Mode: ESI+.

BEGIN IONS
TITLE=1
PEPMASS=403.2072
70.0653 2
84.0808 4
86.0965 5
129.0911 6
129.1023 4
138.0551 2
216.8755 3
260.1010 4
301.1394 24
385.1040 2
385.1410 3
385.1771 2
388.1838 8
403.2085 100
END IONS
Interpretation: By mass alone: 138.0551 C7H8NO2+, 129.1023 C6H13N2O+, 129.0911 C7H13O2+, 86.0965 C5H12N+, 84.0808 C5H10N+, 70.0653 C4H8N+. Often a marker: 86.0965 (leucine or isoleucine immonium), 84.0808 (lysine or pipecolate immonium); isomers are possible. Formula candidates: C18H31N2O8+ (80% of fragment height). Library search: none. tR 472 s.

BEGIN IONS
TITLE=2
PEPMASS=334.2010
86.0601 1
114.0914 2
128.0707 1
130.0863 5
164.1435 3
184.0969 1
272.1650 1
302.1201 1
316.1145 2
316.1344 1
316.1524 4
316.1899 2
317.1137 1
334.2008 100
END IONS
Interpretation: Ion C19H28NO4+, likely [M+H]+ of C19H27NO4; structure open. tR 472 s.
Peak formulas, by exact mass: 86.0601: C4H8NO+; 114.0914: C6H12NO+; 128.0707: C6H10NO2+; 130.0863: C6H12NO2+; 164.1435: C11H18N+; 184.0969: C9H14NO3+; 272.1650: C17H22NO2+; 334.2008: C19H28NO4+ (precursor)

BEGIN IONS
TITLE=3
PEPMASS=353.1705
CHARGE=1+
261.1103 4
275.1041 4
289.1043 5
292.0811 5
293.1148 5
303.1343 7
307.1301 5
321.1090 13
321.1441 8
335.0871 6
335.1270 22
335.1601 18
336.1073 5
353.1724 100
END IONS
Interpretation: Likely metal adduct ion. tR 472 s.

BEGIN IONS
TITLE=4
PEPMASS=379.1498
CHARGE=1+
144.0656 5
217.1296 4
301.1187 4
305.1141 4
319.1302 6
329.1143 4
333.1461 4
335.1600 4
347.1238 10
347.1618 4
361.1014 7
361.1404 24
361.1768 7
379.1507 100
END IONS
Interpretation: Ion formula probably C18H23N2O7+. tR 473 s.
Peak formulas, by exact mass: 144.0656: C6H10NO3+; 301.1187: C16H17N2O4+; 305.1141: C15H17N2O5+; 329.1143: C17H17N2O5+; 335.1600: C17H23N2O5+; 347.1238: C17H19N2O6+; 361.1404: C18H21N2O6+; 379.1507: C18H23N2O7+ (precursor)

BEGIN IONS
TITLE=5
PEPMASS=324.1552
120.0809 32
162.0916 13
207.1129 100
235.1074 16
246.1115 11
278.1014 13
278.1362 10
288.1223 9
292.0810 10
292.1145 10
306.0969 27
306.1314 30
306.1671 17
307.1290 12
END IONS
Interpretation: Ion formula probably C15H22N3O5+. tR 475 s.
Peak formulas, by exact mass: 120.0809: C8H10N+; 162.0916: C10H12NO+; 207.1129: C11H15N2O2+; 235.1074: C12H15N2O3+; 307.1290: C15H19N2O5+

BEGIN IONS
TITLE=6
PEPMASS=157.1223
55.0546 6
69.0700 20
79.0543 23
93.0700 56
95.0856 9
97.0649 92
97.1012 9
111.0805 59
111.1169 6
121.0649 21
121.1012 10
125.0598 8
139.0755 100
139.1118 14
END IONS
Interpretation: Ion C9H17O2+, likely [M+H]+ of C9H16O2; structure open. tR 476 s.
Peak formulas, by exact mass: 55.0546: C4H7+; 69.0700: C5H9+; 79.0543: C6H7+; 93.0700: C7H9+; 95.0856: C7H11+; 97.0649: C6H9O+; 97.1012: C7H13+; 111.0805: C7H11O+; 111.1169: C8H15+; 121.1012: C9H13+; 139.1118: C9H15O+

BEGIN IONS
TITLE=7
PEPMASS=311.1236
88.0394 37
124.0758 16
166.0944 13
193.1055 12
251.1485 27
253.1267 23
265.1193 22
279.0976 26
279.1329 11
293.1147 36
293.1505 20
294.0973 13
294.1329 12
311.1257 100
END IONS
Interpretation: Ion C14H19N2O6+, likely [M+H]+ of C14H18N2O6; structure open. tR 476 s.
Peak formulas, by exact mass: 88.0394: C3H6NO2+; 124.0758: C7H10NO+; 265.1193: C13H17N2O4+; 279.0976: C13H15N2O5+; 294.0973: C14H16NO6+; 311.1257: C14H19N2O6+ (precursor)

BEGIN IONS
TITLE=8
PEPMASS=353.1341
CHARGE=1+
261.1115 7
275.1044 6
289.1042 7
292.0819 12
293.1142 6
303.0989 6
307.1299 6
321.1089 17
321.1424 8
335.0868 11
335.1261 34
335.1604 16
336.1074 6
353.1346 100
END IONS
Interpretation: Ion formula probably C16H21N2O7+. This spectrum alone may not be enough to confirm it. tR 477 s.
Peak formulas, by exact mass: 261.1115: C15H17O4+; 289.1042: C11H17N2O7+; 292.0819: C14H14NO6+; 293.1142: C14H17N2O5+; 307.1299: C15H19N2O5+; 321.1089: C15H17N2O6+; 336.1074: C16H18NO7+; 353.1346: C16H21N2O7+ (precursor)

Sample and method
Listed for the study as a whole: Synechococcus, environmental samples
Mass spectrometer: Q Exactive HF
Preparation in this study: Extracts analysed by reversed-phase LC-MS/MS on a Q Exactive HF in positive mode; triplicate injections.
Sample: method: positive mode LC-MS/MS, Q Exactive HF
Project: DOM Interlab-LCMS 2021 - Lab24
Keywords: InterLab Study, DOM
